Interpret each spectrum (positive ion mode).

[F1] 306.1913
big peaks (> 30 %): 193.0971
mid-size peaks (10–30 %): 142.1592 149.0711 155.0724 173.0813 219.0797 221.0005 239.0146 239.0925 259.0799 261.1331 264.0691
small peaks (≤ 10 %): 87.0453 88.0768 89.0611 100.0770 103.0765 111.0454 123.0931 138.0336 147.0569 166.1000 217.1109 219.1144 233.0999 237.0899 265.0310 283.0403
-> Best ion formula, uncertain: C14H28NO6+. A better scan would help confirm this. Some main peaks are unassigned, so the spectrum may be mixed. Retention time: 172 s.

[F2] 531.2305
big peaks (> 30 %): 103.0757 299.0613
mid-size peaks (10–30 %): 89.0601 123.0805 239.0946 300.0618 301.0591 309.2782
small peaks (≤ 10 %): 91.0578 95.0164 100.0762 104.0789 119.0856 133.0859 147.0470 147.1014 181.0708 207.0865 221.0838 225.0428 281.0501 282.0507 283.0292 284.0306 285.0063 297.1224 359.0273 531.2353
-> Small ions: 103.0757 C5H11O2+, 89.0601 C4H9O2+. Retention time: 478 s.

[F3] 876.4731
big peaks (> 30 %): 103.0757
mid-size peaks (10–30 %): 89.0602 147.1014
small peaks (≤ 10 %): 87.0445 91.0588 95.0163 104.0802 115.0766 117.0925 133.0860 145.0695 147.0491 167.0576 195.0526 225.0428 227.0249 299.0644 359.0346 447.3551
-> Small ions: 103.0757 C5H11O2+, 89.0602 C4H9O2+. Retention time: 633 s.

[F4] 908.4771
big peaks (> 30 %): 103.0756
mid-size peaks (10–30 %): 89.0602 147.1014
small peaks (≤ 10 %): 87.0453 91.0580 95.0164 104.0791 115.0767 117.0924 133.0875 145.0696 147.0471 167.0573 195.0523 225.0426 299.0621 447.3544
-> Small ions: 103.0756 C5H11O2+, 89.0602 C4H9O2+. Retention time: 643 s.

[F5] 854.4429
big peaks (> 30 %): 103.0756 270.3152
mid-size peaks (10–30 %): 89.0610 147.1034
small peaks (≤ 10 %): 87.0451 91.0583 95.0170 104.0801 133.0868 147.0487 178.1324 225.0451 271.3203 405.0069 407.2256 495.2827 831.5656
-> Small ions: 103.0756 C5H11O2+. Retention time: 653 s.

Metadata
Organism: Homo sapiens
Instrument: Q Exactive
Study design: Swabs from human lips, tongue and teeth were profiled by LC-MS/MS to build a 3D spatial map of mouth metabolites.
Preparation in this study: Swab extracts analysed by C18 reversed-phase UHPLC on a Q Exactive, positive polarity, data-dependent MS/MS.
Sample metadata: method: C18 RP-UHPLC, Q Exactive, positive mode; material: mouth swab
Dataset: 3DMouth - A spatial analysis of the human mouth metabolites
